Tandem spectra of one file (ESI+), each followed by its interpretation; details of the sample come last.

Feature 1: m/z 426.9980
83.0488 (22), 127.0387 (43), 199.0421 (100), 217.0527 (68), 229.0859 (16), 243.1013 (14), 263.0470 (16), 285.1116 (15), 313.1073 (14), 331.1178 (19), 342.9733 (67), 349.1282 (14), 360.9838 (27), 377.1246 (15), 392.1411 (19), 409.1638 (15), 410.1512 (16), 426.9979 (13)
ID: Fragments with one fitting formula: 127.0387 C6H7O3+, 83.0488 C5H7O+. Retention 4.8 min.

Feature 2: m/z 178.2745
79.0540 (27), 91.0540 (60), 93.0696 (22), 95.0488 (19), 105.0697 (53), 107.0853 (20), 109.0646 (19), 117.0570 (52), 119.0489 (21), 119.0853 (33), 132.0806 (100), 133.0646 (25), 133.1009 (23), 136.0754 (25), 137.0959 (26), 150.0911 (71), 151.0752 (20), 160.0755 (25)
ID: Unknown. Retention 4.8 min.

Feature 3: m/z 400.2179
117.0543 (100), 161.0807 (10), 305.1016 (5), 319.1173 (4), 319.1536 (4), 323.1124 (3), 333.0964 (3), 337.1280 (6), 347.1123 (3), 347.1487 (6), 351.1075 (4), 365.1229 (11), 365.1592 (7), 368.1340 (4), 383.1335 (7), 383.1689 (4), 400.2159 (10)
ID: [M+NH4]+ of C16H30O10; a weak lead is COC(=O)COCCOCCOCCOCCOCCOCC(=O)OC or something close to it. Estimated probability 0.51. Retention 4.8 min.
Candidates for C16H30O10 [M+NH4]+, with the chance of each: COC(=O)COCCOCCOCCOCCOCCOCC(=O)OC (7%) | O=C(O)CCOCCOCCOCCOCCOCCOCCC(=O)O (7%) | none of these (86%)

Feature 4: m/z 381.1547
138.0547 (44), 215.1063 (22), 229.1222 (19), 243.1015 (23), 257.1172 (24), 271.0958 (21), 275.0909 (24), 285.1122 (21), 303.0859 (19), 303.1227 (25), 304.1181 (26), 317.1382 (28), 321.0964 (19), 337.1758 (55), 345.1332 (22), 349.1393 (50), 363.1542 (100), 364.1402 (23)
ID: Ion C19H25O8+, likely [M+H]+ of C19H24O8; structure open. Estimated probability 0.90. Retention 4.8 min.

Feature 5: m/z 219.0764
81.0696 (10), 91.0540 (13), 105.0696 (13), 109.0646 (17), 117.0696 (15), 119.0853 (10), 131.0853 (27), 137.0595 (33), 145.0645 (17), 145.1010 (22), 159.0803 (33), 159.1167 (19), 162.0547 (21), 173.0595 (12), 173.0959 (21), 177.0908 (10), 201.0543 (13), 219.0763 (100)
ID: Peaks explained: 162.0547 C9H8NO2+, 145.0645 C10H9O+, 137.0595 C8H9O2+, 131.0853 C10H11+, 117.0696 C9H9+, 109.0646 C7H9O+. Tentative composition C11H11N2O3+. Estimated probability 0.67. Retention 4.8 min.

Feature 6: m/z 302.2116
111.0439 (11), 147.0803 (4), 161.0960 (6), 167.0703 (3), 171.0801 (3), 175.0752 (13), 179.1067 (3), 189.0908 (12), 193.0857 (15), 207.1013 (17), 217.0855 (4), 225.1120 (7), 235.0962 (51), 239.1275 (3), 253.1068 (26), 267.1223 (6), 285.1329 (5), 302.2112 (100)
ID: Fragments with one fitting formula: 111.0439 C6H7O2+. Retention 4.9 min.

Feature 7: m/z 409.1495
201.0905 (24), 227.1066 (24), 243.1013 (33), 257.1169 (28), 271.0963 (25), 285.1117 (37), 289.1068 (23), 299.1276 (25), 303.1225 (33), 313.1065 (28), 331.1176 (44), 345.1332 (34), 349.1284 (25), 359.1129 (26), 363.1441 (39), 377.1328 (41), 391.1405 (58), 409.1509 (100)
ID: Ion C20H25O9+, likely [M+H]+ of C20H24O9; structure open. Estimated probability 0.82. Retention 4.9 min.

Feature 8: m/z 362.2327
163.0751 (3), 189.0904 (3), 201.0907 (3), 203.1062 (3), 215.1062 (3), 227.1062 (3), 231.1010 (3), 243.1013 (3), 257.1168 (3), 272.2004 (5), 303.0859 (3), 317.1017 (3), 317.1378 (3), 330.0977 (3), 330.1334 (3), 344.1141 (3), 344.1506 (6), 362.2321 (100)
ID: Tentative composition C21H32NO4+. A better scan would help confirm this. Retention 4.6 min.

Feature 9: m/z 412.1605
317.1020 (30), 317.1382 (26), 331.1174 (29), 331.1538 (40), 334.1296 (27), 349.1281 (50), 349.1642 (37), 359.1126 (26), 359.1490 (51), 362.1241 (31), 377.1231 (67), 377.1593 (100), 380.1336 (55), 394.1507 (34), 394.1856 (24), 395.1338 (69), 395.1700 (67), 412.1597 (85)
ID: Main product ions: 395.1338 C19H23O9+, 380.1336 C18H22NO8+, 377.1231 C19H21O8+, 349.1281 C18H21O7+, 331.1174 C18H19O6+, 317.1020 C17H17O6+. Tentative composition C19H26NO9+. Estimated probability 0.76. Retention 5.0 min.

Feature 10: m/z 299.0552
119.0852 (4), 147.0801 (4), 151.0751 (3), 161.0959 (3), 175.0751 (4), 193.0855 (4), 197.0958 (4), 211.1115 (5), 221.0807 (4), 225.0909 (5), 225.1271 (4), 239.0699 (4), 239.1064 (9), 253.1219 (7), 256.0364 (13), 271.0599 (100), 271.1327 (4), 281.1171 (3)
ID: Ion C16H11O6+, likely [M+H]+ of C16H10O6; structure open. Estimated probability 0.85. Retention 4.7 min.

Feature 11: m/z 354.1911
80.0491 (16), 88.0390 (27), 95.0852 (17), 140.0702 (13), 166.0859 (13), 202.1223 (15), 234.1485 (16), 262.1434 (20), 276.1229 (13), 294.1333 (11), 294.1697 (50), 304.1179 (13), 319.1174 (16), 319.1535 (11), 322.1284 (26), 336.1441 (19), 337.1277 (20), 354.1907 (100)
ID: Ion C18H28NO6+, likely [M+H]+ of C18H27NO6; structure open. Estimated probability 0.85. Retention 5.0 min.

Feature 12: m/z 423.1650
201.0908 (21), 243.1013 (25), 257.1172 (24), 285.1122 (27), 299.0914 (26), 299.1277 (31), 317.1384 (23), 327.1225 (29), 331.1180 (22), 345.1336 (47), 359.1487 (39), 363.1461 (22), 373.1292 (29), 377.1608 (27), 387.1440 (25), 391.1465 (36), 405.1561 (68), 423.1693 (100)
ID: Neutral losses: 2 H2O to 387.1440, CH2O2 + H2O to 359.1487, C6H12O6 to 243.1013. Retention 5.0 min.

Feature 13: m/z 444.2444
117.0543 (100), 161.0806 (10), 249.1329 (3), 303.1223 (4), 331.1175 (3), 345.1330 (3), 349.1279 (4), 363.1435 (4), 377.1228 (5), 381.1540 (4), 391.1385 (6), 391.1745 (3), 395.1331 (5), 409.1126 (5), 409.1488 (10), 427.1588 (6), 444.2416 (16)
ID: Fragment formulas: 161.0806 C7H13O4+, 117.0543 C5H9O3+. [M+NH4]+ of C18H34O11; a weak lead is COC(=O)COCCOCCOCCOCCOCCOCCOCC(=O)OC or something close to it. Estimated probability 0.52. Retention 5.0 min.
Candidates for C18H34O11 [M+NH4]+, with the chance of each: COC(=O)COCCOCCOCCOCCOCCOCCOCC(=O)OC (34%) | O=C(O)CCOCCOCCOCCOCCOCCOCCOCCC(=O)O (4%) | none of these (62%)

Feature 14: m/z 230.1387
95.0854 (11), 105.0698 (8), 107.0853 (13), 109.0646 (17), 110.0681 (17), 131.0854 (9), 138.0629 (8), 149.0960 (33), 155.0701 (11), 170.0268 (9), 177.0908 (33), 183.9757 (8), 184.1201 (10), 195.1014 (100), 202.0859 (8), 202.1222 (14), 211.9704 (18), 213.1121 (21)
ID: Ion C11H20NO4+, likely [M+NH4]+ of C11H16O4; structure open. A better scan would help confirm this. Estimated probability 0.92. Retention 4.6 min.

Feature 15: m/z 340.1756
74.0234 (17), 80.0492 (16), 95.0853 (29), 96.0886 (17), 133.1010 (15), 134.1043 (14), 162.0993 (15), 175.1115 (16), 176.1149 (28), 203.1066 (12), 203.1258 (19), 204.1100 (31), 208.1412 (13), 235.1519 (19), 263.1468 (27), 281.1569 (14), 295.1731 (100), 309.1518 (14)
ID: Ion formula C17H26NO6+; adduct and structure open. A better scan would help confirm this. Some main peaks are unassigned, so the spectrum may be mixed. Retention 4.8 min.

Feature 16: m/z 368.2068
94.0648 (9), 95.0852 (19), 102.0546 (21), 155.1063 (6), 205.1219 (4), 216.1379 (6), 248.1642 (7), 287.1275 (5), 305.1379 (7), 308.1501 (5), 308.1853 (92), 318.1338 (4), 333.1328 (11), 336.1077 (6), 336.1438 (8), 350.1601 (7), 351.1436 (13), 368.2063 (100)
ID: Fragments: 308.1853 C17H26NO4+, 102.0546 C4H8NO2+, 95.0852 C7H11+, 94.0648 C6H8N+. Ion C19H30NO6+, likely [M+H]+ of C19H29NO6; structure open. Estimated probability 0.86. Retention 5.0 min.

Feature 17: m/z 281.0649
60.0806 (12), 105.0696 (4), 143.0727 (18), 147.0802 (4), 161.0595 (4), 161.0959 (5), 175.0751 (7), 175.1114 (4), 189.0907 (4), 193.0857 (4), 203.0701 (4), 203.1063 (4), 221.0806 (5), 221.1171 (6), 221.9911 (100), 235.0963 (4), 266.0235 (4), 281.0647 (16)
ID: Fragment formulas: 221.9911 C10H9BrN+, 60.0806 C3H10N+. Ion C13H18BrN2+, likely [M]+ of C13H18BrN2; structure open. Estimated probability 0.81. Retention 4.7 min.
Candidates for C13H18BrN2 [M]+, with the chance of each: 2-(5-bromo-1H-indol-3-yl)ethyl-trimethylazanium, C[N+](C)(C)CCc1c[nH]c2ccc(Br)cc12 (16%) | C[N+](C)(C)CCc1c[nH]c2cc(Br)ccc12 (in silico) (5%) | none of these (79%)

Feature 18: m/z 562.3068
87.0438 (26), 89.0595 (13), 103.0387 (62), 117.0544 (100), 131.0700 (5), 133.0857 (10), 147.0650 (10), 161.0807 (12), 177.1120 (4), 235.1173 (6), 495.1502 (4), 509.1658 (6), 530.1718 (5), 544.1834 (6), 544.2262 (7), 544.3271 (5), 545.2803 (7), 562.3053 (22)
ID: Tentatively COC(=O)COCCOCCOCCOCCOCCOCCOCCOCCOCCOCC(=O)O (C23H44O14, [M+NH4]+). Estimated probability 0.60. Retention 4.7 min.
Candidates for C23H44O14 [M+NH4]+, with the chance of each: COC(=O)COCCOCCOCCOCCOCCOCCOCCOCCOCCOCC(=O)O (60%) | none of these (40%)

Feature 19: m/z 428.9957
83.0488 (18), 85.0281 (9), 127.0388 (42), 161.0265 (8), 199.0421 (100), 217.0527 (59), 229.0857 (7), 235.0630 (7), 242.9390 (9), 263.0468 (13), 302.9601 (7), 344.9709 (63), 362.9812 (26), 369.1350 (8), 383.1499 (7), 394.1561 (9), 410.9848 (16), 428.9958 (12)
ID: Neutral losses: H2O to 410.9848. Fragments with one fitting formula: 127.0388 C6H7O3+, 85.0281 C4H5O2+, 83.0488 C5H7O+. Retention 4.8 min.

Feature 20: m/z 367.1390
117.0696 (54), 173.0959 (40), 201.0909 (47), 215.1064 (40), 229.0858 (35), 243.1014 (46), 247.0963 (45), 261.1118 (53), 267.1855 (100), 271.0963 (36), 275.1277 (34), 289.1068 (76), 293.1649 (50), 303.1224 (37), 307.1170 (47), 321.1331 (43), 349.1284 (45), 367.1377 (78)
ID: Ion formula C18H23O8+; adduct and structure open. Possibly formed in the source. Estimated probability 1.00. Retention 4.9 min.

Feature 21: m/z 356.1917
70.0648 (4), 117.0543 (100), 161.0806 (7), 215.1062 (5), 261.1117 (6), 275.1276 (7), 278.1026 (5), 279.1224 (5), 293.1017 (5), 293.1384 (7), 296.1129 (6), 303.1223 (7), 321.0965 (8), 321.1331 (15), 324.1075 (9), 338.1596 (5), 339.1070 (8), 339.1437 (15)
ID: Assigned ions: 161.0806 C7H13O4+, 117.0543 C5H9O3+. [M+NH4]+ of C14H26O9; a weak lead is COC(=O)COCCOCCOCCOCCOCC(=O)OC or something close to it. Estimated probability 0.50. Retention 4.6 min.
Candidates for C14H26O9 [M+NH4]+, with the chance of each: COC(=O)COCCOCCOCCOCCOCC(=O)OC (22%) | O=C(O)CCOCCOCCOCCOCCOCCC(=O)O (9%) | none of these (69%)

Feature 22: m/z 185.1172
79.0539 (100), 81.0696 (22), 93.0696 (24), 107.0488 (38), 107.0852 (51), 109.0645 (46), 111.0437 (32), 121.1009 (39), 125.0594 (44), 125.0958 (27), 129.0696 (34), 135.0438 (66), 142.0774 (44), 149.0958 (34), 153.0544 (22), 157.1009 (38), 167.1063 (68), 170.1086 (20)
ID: Fragment formulas: 167.1063 C10H15O2+, 125.0594 C7H9O2+, 121.1009 C9H13+, 109.0645 C7H9O+, 107.0852 C8H11+, 79.0539 C6H7+. Ion C10H17O3+, likely [M+H]+ of C10H16O3; structure open. Estimated probability 0.87. Retention 4.8 min.

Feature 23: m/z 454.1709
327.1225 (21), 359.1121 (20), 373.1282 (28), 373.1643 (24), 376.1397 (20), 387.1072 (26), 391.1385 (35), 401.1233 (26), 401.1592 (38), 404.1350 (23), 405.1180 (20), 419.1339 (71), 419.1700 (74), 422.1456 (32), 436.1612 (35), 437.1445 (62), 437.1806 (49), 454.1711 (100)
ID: Ion formula C21H28NO10+; adduct and structure open. Retention 4.8 min.

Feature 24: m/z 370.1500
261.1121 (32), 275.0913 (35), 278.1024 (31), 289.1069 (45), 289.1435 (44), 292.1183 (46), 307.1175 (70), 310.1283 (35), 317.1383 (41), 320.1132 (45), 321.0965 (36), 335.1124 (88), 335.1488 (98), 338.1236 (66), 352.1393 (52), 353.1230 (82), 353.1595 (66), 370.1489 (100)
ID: Fragment formulas: 353.1230 C17H21O8+, 352.1393 C17H22NO7+, 338.1236 C16H20NO7+, 335.1124 C17H19O7+, 307.1175 C16H19O6+, 292.1183 C15H18NO5+. Ion formula C17H24NO8+; adduct and structure open. Estimated probability 0.99. Retention 4.7 min.

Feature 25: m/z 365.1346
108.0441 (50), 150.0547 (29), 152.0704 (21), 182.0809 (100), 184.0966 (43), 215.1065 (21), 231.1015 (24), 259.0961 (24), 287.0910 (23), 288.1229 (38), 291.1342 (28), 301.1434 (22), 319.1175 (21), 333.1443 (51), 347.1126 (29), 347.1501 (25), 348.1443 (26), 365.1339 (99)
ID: Tentative composition C17H21N2O7+. This spectrum alone may not be enough to confirm it. Estimated probability 0.63. Retention 4.6 min.

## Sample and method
Acquired on: Orbitrap Fusion Lumos
Preparation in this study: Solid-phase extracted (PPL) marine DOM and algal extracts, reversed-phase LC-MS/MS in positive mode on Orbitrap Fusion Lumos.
Material: marine dissolved organic matter
Method: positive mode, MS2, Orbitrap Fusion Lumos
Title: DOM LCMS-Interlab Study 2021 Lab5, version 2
